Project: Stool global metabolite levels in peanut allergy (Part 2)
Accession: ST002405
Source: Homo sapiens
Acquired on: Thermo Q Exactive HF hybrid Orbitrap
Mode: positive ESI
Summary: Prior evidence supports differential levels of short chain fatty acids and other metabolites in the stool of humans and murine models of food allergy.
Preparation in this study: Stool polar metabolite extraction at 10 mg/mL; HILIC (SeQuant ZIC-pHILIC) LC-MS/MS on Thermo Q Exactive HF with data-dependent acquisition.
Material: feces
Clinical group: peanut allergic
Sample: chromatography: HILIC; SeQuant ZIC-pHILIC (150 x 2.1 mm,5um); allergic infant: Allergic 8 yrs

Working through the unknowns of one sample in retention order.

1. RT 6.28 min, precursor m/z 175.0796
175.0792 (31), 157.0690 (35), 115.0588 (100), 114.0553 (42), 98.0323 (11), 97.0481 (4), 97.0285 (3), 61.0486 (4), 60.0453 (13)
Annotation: Composition C7H12NO4+; not identified further. What was isolated is the M+1 isotope of that ion.

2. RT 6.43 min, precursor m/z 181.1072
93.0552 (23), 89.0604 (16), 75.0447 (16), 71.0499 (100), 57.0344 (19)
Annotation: Tentative composition C7H17O5+.
Assigned peaks: m/z 93.0552 C3H9O3+ (loss of C4H8O2) | m/z 89.0604 C4H9O2+ (loss of C3H8O3) | m/z 75.0447 C3H7O2+ (loss of C4H10O3) | m/z 71.0499 C4H7O+ (loss of C3H10O4) | m/z 57.0344 C3H5O+ (loss of C4H12O4)

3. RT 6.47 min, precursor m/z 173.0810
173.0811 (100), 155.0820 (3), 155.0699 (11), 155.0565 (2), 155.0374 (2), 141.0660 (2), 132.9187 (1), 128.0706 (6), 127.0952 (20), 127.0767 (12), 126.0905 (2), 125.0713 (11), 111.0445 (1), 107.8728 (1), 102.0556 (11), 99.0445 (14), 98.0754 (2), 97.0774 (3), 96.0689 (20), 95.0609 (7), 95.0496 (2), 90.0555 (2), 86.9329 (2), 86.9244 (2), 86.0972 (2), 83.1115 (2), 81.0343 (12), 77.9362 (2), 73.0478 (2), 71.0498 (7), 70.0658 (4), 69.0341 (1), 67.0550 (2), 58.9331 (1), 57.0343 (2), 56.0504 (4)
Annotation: Neutral losses: H2O to 155.0699, CH2O2 to 127.0767. Small ions: 141.0660 C6H9N2O2+, 128.0706 C6H10NO2+, 125.0713 C6H9N2O+, 111.0445 C6H7O2+, 102.0556 C4H8NO2+, 99.0445 C5H7O2+, 95.0609 C5H7N2+, 95.0496 C6H7O+, 71.0498 C4H7O+, 70.0658 C4H8N+, 69.0341 C4H5O+, 67.0550 C5H7+. Formula: undetermined. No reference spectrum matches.

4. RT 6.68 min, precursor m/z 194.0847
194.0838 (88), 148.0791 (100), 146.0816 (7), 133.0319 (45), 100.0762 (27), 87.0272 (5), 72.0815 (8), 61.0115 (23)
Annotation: Likely 2-(2-hydroxyethylamino)-4-methylsulfanylbutanoic acid, CSCCC(NCCO)C(=O)O (C7H15NO3S, [M+H]+).
Assigned peaks: m/z 194.0838 C7H16NO3S+ (precursor) | m/z 148.0791 C6H14NOS+ (loss of CH2O2) | m/z 146.0816 C6H12NO3+ (loss of CH4S) | m/z 133.0319 C5H9O2S+ (loss of C2H7NO) | m/z 100.0762 C5H10NO+ (loss of C2H6O2S) | m/z 87.0272 C4H7S+ (loss of C3H9NO3) | m/z 72.0815 C4H10N+ (loss of C3H6O3S) | m/z 61.0115 C2H5S+ (loss of C5H11NO3)
Chance of each structure for C7H15NO3S [M+H]+: 2-(2-hydroxyethylamino)-4-methylsulfanylbutanoic acid, CSCCC(NCCO)C(=O)O, p=0.72 | other, p=0.28

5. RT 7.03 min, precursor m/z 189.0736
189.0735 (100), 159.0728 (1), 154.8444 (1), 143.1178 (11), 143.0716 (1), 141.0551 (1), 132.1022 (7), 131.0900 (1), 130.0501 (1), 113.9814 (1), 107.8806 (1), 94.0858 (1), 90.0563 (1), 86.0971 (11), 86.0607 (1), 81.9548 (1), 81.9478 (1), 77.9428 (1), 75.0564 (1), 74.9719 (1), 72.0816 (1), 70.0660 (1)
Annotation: Small ions: 130.0501 C5H8NO3+, 86.0607 C4H8NO+. Formula: undetermined. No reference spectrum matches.

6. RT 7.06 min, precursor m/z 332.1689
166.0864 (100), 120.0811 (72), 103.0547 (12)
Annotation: Small ions: 120.0811 C8H10N+, 103.0547 C8H7+. Tentative formulas, best first: C19H26NO2S+ (87% of fragment height). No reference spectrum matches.

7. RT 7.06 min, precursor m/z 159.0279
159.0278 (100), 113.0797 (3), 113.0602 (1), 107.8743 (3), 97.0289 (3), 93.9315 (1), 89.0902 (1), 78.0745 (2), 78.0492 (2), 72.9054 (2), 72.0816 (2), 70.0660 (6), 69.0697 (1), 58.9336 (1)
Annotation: Small ions: 97.0289 C5H5O2+. Formula: undetermined. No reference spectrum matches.

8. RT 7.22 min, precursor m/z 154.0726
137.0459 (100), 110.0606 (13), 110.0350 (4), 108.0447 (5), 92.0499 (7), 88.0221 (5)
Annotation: Tentative composition C5H8N5O+. The call may need more than this one scan.
Assigned peaks: m/z 137.0459 C5H5N4O+ (loss of NH3)
Chance of each structure for C5H4N4O [M+NH4]+: Hypoxanthine, Oc1ncnc2nc[nH]c12, p=0.30 | other, p=0.70

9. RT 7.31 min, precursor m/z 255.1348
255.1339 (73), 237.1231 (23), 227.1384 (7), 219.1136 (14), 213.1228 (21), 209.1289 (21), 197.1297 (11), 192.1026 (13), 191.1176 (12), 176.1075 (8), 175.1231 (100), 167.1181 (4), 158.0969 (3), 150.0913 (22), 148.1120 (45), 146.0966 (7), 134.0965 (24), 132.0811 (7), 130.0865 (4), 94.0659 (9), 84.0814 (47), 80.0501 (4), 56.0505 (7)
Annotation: [M+H]+ of C12H18N2O4; best candidate, uncertain: pyrraline, NC(CCCCn1c(C=O)ccc1CO)C(=O)O.
Assigned peaks: m/z 255.1339 C12H19N2O4+ (precursor) | m/z 237.1231 C12H17N2O3+ (loss of H2O) | m/z 219.1136 C12H15N2O2+ (loss of 2 H2O) | m/z 213.1228 C10H17N2O3+ (loss of C2H2O) | m/z 209.1289 C11H17N2O2+ (loss of CH2O2) | m/z 197.1297 C10H17N2O2+ (loss of C2H2O2) | m/z 192.1026 C11H14NO2+ (loss of CH5NO2) | m/z 191.1176 C11H15N2O+ (loss of CH2O2 + H2O) | m/z 176.1075 C11H14NO+ (loss of CH5NO3) | m/z 175.1231 C11H15N2+ (loss of CH4O4) | m/z 150.0913 C9H12NO+ (loss of C3H7NO3) | m/z 148.1120 C10H14N+ (loss of C2H5NO4) | m/z 146.0966 C10H12N+ (loss of C2H7NO4) | m/z 134.0965 C9H12N+ (loss of C3H7NO4) | m/z 132.0811 C9H10N+ (loss of C3H9NO4) | m/z 94.0659 C6H8N+ (loss of C6H11NO4) | m/z 84.0814 C5H10N+ (loss of C7H9NO4) | m/z 56.0505 C3H6N+ (loss of C9H13NO4)
Chance of each structure for C12H18N2O4 [M+H]+: pyrraline, NC(CCCCn1c(C=O)ccc1CO)C(=O)O, p=0.67 | NC(CCCCc1cc(CO)[nH]c1C=O)C(=O)O, p=0.04 | other, p=0.29

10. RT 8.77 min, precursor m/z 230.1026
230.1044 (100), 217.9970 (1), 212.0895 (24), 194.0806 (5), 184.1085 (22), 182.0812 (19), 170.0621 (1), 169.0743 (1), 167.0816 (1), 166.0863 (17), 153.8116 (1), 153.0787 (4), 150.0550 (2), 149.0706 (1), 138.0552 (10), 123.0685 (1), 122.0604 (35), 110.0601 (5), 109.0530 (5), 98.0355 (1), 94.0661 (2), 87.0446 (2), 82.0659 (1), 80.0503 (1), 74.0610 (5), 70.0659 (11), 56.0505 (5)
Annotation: Neutral losses: 2 H2O to 194.0806, CH2O2 + H2O to 166.0863. Small ions: 138.0552 C7H8NO2+, 122.0604 C7H8NO+, 110.0601 C6H8NO+, 87.0446 C4H7O2+. Formula: undetermined. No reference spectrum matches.

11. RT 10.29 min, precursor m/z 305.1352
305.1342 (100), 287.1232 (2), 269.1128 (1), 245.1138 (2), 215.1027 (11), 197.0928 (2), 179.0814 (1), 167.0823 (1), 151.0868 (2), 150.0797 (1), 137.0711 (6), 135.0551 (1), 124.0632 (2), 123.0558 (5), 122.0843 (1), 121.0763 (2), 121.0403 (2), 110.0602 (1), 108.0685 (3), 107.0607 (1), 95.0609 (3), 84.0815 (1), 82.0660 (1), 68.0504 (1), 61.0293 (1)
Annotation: Tentative composition C12H21N2O7+.
Assigned peaks: m/z 305.1342 C12H21N2O7+ (precursor) | m/z 269.1128 C12H17N2O5+ (loss of 2 H2O) | m/z 245.1138 C10H17N2O5+ (loss of C2H4O2) | m/z 215.1027 C9H15N2O4+ (loss of C3H6O3) | m/z 197.0928 C9H13N2O3+ (loss of C3H8O4) | m/z 179.0814 C9H11N2O2+ (loss of C3H10O5) | m/z 167.0823 C8H11N2O2+ (loss of C4H10O5) | m/z 151.0868 C8H11N2O+ (loss of C4H10O6) | m/z 150.0797 C8H10N2O+• | m/z 137.0711 C7H9N2O+ (loss of C5H12O6) | m/z 135.0551 C7H7N2O+ (loss of C5H14O6) | m/z 124.0632 C6H8N2O+• | m/z 123.0558 C6H7N2O+ (loss of C6H14O6) | m/z 121.0763 C7H9N2+ (loss of C5H12O7) | m/z 121.0403 C6H5N2O+ (loss of C6H16O6) | m/z 110.0602 C6H8NO+ (loss of C6H13NO6) | m/z 108.0685 C6H8N2+• | m/z 107.0607 C6H7N2+ (loss of C6H14O7) | m/z 95.0609 C5H7N2+ | m/z 84.0815 C5H10N+ | m/z 82.0660 C5H8N+ | m/z 68.0504 C4H6N+ | m/z 61.0293 C2H5O2+
Chance of each structure for C12H20N2O7 [M+H]+: Deoxyfructosazine, OCC(O)C(O)Cc1cnc(C(O)C(O)C(O)CO)cn1, p=0.22 | OCC(O)C(O)Cc1cncc(C(O)C(O)C(O)CO)n1, p=0.20 | other, p=0.58

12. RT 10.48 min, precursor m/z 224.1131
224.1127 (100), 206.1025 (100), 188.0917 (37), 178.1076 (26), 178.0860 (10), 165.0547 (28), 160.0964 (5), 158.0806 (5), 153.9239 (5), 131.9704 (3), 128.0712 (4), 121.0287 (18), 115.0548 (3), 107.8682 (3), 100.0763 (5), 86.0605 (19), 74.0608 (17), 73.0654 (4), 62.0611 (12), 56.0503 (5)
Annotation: Ion C8H18NO6+, likely [M+H]+ of C8H17NO6; structure open.
Assigned peaks: m/z 224.1127 C8H18NO6+ (precursor) | m/z 206.1025 C8H16NO5+ (loss of H2O) | m/z 188.0917 C8H14NO4+ (loss of 2 H2O) | m/z 178.1076 C7H16NO4+ (loss of CH2O2) | m/z 160.0964 C7H14NO3+ (loss of CH2O2 + H2O) | m/z 158.0806 C7H12NO3+ (loss of CH6O3) | m/z 128.0712 C6H10NO2+ (loss of C2H8O4) | m/z 121.0287 C7H5O2+ (loss of CH13NO4) | m/z 100.0763 C5H10NO+ (loss of C3H8O5) | m/z 86.0605 C4H8NO+ (loss of C4H10O5) | m/z 74.0608 C3H8NO+ (loss of C5H10O5) | m/z 62.0611 C2H8NO+ (loss of C6H10O5) | m/z 56.0503 C3H6N+ (loss of C5H12O6)

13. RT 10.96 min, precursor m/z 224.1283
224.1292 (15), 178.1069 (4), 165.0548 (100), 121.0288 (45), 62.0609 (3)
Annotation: [M]+ of C12H18NO3; best candidate, uncertain: 4-Hydroxybenzoylcholine, C[N+](C)(C)CCOC(=O)c1ccc(O)cc1. Likely class: Benzene and substituted derivatives.
Assigned peaks: m/z 224.1292 C12H18NO3+ (precursor) | m/z 165.0548 C9H9O3+ (loss of C3H9N) | m/z 121.0288 C7H5O2+ (loss of C5H13NO)
Chance of each structure for C12H18NO3 [M]+: 4-Hydroxybenzoylcholine, C[N+](C)(C)CCOC(=O)c1ccc(O)cc1, p=0.58 | other, p=0.42

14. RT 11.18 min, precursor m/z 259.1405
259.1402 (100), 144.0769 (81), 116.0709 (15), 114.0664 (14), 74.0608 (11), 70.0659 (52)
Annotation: Ion C10H19N4O4+, likely [M+H]+ of C10H18N4O4; structure open.
Assigned peaks: m/z 259.1402 C10H19N4O4+ (precursor) | m/z 144.0769 C5H10N3O2+ (loss of C5H9NO2) | m/z 116.0709 C5H10NO2+ (loss of C5H9N3O2) | m/z 114.0664 C4H8N3O+ (loss of C6H11NO3) | m/z 74.0608 C3H8NO+ (loss of C7H11N3O3) | m/z 70.0659 C4H8N+ (loss of C6H11N3O4)
Chance of each structure for C10H18N4O4 [M+H]+: CC1(CO)NC(=NCCCC(N)C(=O)O)NC1=O, p=0.20 | NC(CCCN=C1NC(=O)C(CCO)N1)C(=O)O, p=0.08 | other, p=0.72

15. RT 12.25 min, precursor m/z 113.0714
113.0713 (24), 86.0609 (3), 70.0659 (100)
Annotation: Tentative composition C5H9N2O+. This scan alone may not settle the call.
Assigned peaks: m/z 113.0713 C5H9N2O+ (precursor) | m/z 70.0659 C4H8N+ (loss of HNCO)

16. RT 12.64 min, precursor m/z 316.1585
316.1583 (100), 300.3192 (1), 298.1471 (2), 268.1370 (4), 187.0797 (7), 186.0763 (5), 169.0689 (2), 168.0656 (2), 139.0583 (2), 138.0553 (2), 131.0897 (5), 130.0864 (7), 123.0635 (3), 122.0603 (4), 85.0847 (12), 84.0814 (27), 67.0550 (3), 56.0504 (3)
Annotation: Composition C14H23N2O6+; not identified further. What was isolated is the M+1 isotope of that ion.

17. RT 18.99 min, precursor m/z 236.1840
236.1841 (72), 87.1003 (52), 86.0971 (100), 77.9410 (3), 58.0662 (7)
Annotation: Ion C14H23N2O+, likely [M+H]+ of C14H22N2O; structure open. What was isolated is the M+1 isotope of that ion.
